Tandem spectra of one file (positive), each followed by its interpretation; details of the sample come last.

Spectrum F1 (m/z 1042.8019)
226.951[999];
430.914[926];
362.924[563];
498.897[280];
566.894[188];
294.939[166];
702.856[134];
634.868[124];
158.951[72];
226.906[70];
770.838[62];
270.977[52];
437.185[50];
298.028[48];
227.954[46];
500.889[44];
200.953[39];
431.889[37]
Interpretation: Reads as salt cluster ion (C15H13O28F3Na15+). Confidence 0.95. RT 11.3 min.

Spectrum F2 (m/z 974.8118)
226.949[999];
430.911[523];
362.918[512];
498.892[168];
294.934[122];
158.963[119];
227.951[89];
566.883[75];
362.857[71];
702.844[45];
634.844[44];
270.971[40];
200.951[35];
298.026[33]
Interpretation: Ion formula probably C63H108NO6+. This scan alone may not settle the call. Some main peaks are unassigned, so the spectrum may be mixed. RT 11.5 min.

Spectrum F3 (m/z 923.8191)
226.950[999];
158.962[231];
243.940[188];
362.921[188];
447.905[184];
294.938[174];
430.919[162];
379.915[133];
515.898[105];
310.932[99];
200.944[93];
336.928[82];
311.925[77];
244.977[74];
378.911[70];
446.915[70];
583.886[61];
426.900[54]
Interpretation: Reads as salt cluster ion (C13H16NO24Na12K2+). This scan alone may not settle the call. Confidence 0.73. RT 12.1 min.

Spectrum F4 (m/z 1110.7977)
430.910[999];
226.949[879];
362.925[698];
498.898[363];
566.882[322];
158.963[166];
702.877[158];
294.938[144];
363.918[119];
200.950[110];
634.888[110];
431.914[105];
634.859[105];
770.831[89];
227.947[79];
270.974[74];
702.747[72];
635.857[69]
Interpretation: Reads as salt cluster ion (C16H12O28F6Na15+). This scan alone may not settle the call. Confidence 0.88. RT 12.1 min.

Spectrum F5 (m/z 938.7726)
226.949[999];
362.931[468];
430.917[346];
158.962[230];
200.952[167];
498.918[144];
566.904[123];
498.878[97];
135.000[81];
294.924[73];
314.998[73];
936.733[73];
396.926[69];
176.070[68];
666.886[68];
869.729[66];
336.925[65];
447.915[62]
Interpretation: Reads as salt cluster ion (C10H17O27P2Na10K2+). This scan alone may not settle the call. Confidence 0.69. RT 11.8 min.

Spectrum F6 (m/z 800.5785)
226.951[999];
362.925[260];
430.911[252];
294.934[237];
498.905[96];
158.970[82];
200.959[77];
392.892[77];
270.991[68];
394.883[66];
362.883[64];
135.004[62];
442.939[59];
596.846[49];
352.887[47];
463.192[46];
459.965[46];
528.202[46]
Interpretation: Ion formula probably C44H83NO9P+. Another ion of the same compound would help confirm this. Some main peaks are unassigned, so the spectrum may be mixed. RT 11.3 min.

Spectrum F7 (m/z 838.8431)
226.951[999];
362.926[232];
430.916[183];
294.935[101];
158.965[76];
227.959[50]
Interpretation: Reads as salt cluster ion (C12H8O20F6Na11+). Confidence 0.89. RT 11.8 min.

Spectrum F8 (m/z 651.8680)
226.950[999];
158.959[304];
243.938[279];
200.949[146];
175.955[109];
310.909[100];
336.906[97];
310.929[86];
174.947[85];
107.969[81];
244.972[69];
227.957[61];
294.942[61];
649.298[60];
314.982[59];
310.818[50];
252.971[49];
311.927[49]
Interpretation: Reads as inorganic or metal-containing ion. Confidence 0.80. RT 12.2 min.

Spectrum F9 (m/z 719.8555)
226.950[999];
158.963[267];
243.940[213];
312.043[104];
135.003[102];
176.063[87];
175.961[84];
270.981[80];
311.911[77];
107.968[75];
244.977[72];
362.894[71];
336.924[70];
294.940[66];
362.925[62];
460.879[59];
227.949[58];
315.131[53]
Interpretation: Reads as salt cluster ion (C9H9NO21Na11+). This scan alone may not settle the call. Confidence 0.77. RT 12.0 min.

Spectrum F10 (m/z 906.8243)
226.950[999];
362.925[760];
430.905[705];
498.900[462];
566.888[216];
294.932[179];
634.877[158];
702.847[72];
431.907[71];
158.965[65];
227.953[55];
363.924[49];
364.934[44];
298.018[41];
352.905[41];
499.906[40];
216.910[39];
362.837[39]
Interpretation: Reads as salt cluster ion (C13H13O26Na14+). Confidence 0.90. RT 12.1 min.

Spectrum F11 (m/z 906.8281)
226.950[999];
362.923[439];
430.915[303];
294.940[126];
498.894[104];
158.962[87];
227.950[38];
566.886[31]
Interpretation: Reads as salt cluster ion (C13H13O26Na14+). Confidence 0.90. RT 11.6 min.

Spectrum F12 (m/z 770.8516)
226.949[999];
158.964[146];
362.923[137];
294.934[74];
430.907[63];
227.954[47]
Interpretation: Reads as salt cluster ion (C11H7O18F6Na10+). Confidence 0.90. RT 11.6 min.

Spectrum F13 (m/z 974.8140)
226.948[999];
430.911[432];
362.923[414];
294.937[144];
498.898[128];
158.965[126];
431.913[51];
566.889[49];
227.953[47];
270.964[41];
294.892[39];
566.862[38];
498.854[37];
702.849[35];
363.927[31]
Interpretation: Reads as salt cluster ion (C14H14O28Na15+). Confidence 0.65. RT 12.1 min.

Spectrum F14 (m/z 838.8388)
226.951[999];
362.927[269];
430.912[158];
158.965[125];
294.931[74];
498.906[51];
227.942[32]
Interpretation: Reads as salt cluster ion (C12H8O20F6Na11+). Confidence 0.89. RT 11.3 min.

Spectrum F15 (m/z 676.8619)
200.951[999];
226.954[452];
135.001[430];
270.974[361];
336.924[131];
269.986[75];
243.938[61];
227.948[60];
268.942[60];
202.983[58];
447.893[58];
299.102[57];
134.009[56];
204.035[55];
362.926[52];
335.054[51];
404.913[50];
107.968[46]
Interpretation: Reads as inorganic or metal-containing ion. Confidence 0.80. RT 11.3 min.

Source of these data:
Source given for the study: animalia
Acquired on: maXis
Preparation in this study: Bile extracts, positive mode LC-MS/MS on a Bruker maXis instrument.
Material: bile
Method: positive mode LC-MS/MS, maXis
Data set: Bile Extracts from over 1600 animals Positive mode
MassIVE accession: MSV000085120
